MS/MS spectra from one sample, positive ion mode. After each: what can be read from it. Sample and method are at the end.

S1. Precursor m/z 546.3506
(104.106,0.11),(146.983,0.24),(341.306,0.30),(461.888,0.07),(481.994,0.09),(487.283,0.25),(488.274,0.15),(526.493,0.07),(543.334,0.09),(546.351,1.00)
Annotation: Tentatively the lipid LPC 18:0 or its isomer PC O-18:0 (C26H54NO7P, [M+Na]+). Eluted at 5.3 min.

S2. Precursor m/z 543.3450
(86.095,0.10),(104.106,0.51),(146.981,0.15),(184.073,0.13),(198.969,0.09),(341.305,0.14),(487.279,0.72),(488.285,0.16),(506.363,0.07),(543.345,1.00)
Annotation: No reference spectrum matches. No formula scored well. Mass differences fit C4H8 to 487.279. By mass alone: 104.106 C5H14NO+, 86.095 C5H12N+. Eluted at 5.4 min.

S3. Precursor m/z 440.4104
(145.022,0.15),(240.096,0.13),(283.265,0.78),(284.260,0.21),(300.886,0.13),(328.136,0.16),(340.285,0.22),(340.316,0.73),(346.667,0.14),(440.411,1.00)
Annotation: Ion formula probably C27H54NO3+. Eluted at 5.5 min.

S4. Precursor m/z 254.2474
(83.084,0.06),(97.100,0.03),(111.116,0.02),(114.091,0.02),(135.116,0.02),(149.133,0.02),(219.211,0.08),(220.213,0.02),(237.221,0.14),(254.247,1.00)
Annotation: C16H32NO+; most likely C16H31NO as [M+H]+. No structure assigned. Estimated probability 0.89. Eluted at 5.5 min.
Annotated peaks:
  97.100 C7H13+ (C9H19NO lost)
  111.116 C8H15+ (C8H17NO lost)
  114.091 C6H12NO+ (C10H20 lost)
  135.116 C10H15+ (C6H17NO lost)
  219.211 C16H27+ (H2O + NH3 lost)
  237.221 C16H29O+ (NH3 lost)
  254.247 C16H32NO+ (precursor)

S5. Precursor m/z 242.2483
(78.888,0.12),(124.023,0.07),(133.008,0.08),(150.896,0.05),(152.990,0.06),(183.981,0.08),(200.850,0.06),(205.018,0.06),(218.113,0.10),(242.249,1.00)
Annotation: Ion formula probably C15H32NO+. This scan alone may not settle the call. Eluted at 5.6 min.

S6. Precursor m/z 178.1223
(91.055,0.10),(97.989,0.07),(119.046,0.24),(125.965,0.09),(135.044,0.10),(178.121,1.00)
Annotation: The ion is C11H16NO+. Eluted at 5.6 min.

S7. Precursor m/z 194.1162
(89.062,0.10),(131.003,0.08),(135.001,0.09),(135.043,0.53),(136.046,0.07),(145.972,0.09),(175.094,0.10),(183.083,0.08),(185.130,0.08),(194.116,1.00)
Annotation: Ion formula probably C11H16NO2+. This scan alone may not settle the call. Eluted at 5.7 min.

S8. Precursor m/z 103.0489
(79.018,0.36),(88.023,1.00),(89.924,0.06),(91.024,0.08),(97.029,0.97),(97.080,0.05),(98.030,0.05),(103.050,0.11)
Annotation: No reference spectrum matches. No formula scored well. Eluted at 5.7 min.

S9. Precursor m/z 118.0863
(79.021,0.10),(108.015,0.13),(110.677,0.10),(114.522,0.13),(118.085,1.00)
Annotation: Ion formula probably C5H12NO2+. This scan alone may not settle the call. Eluted at 5.9 min.

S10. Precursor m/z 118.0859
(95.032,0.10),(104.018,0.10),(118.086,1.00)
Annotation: Ion formula probably C5H12NO2+. This scan alone may not settle the call. Eluted at 5.9 min.

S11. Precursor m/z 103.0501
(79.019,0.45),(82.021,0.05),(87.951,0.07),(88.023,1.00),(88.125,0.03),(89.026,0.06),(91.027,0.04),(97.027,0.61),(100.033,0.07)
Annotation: Ion formula probably C3H7N2O2+. Much of the strong signal is not assigned to this ion. Eluted at 5.9 min.

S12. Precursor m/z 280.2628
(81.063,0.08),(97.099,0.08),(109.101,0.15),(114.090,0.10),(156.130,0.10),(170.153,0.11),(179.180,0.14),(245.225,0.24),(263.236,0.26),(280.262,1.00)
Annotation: Tentatively the lipid FA 18:2 amide (C18H33NO, [M+H]+). Eluted at 5.9 min.

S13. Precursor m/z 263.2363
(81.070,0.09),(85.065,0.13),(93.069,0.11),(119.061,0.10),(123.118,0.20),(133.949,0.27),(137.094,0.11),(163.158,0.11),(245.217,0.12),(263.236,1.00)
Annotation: Ion formula probably C18H31O+. This scan alone may not settle the call. Eluted at 6.0 min.

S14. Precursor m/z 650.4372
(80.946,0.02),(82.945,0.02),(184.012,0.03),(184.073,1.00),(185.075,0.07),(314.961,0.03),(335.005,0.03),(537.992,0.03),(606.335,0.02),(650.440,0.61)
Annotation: C33H65NO9P+; most likely C33H64NO9P as [M+H]+. No structure assigned. Estimated probability 0.83. Eluted at 6.1 min.
Annotated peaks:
  184.073 C5H15NO4P+
  650.440 C33H65NO9P+ (precursor)

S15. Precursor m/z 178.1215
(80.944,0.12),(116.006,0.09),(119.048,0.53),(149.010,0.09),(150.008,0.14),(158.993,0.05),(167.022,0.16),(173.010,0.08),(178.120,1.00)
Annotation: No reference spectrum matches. Candidate ion formulas, none certain: C11H16NO+ (score 0.09, explains 25%). Mass differences fit C3H9N to 119.048. Eluted at 6.2 min.

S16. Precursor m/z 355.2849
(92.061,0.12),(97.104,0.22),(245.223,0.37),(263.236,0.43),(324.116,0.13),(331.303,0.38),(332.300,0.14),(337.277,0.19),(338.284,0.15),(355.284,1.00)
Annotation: Likely the lipid MG 18:2 (C21H38O4, [M+H]+). Eluted at 6.2 min.

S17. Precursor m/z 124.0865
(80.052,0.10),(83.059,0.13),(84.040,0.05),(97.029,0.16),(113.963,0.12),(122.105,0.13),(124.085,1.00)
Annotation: Ion formula probably C6H10N3+. This scan alone may not settle the call. Eluted at 6.3 min.

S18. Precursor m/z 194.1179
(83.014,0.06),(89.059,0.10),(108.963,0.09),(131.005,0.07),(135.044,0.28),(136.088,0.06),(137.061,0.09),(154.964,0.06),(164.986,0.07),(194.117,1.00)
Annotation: Ion formula probably C11H16NO2+. Eluted at 6.3 min.

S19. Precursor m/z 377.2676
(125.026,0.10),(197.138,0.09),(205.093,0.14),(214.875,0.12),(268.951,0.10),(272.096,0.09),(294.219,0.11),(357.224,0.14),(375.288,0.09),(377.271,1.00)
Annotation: The ion is C23H37O4+. This scan alone may not settle the call. Eluted at 6.3 min.

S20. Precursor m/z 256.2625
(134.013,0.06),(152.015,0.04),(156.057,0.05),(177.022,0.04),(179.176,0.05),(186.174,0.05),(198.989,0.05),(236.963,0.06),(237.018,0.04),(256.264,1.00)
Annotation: Ion formula probably C16H34NO+. This scan alone may not settle the call. Eluted at 6.3 min.

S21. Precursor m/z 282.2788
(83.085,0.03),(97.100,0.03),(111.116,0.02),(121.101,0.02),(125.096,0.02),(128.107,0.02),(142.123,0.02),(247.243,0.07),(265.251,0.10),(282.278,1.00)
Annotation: Tentatively the lipid FA 18:1 amide (C18H35NO, [M+H]+). Estimated probability 0.56. Eluted at 6.8 min.
Annotated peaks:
  83.085 C6H11+ (C12H25NO lost)
  97.100 C7H13+ (C11H23NO lost)
  111.116 C8H15+ (C10H21NO lost)
  121.101 C9H13+ (C9H23NO lost)
  125.096 C8H13O+ (C10H23N lost)
  128.107 C7H14NO+ (C11H22 lost)
  142.123 C8H16NO+ (C10H20 lost)
  247.243 C18H31+ (H2O + NH3 lost)
  265.251 C18H33O+ (NH3 lost)
  282.278 C18H36NO+ (precursor)

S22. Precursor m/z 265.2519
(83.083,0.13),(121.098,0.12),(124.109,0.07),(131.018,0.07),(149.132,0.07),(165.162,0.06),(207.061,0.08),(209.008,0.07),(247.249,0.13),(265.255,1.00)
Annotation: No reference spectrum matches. No formula scored well. Eluted at 6.8 min.

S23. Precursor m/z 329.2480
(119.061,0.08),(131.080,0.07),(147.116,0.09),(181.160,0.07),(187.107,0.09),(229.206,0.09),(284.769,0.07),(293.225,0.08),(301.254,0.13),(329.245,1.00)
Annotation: Ion formula probably C22H33O2+. Eluted at 6.9 min.

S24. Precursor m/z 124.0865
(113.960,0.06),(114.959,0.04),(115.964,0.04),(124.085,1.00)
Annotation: Ion formula probably C6H10N3+. Eluted at 6.9 min.

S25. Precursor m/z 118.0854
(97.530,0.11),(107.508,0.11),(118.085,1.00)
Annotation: Ion formula probably C5H12NO2+. This scan alone may not settle the call. Eluted at 6.9 min.

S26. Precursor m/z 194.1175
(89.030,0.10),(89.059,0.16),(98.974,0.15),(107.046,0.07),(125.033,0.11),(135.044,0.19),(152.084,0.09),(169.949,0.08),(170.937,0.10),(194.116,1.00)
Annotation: Ion formula probably C11H16NO2+. Eluted at 6.9 min.

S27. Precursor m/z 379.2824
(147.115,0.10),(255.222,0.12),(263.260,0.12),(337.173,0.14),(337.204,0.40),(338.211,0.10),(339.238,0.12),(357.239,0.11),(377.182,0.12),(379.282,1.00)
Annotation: The ion is C21H40NaO4+. This ion alone may not settle the call. Eluted at 7.1 min.

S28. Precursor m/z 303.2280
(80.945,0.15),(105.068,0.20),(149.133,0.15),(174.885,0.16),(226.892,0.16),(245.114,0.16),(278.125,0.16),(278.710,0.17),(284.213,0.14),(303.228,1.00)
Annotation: Ion formula probably C18H32NaO2+. This scan alone may not settle the call. Eluted at 7.2 min.

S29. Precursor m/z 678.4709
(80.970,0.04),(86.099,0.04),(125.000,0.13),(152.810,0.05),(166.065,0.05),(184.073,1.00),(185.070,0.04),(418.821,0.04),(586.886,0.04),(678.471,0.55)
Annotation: Ion formula probably C35H69NO9P+. Class: Glycerophospholipids. Estimated probability 0.59. Eluted at 7.3 min.
Annotated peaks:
  125.000 C2H6O4P+
  166.065 C12H8N+
  184.073 C5H15NO4P+
  678.471 C35H69NO9P+ (precursor)

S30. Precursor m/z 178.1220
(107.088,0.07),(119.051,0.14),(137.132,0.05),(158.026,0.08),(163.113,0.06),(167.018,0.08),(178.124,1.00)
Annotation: The ion is C11H16NO+. This scan alone may not settle the call. Eluted at 7.3 min.

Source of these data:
Mass spectrometer: maXis
Run type: pooled QC
Project: CalTech murine model autism study
Tags: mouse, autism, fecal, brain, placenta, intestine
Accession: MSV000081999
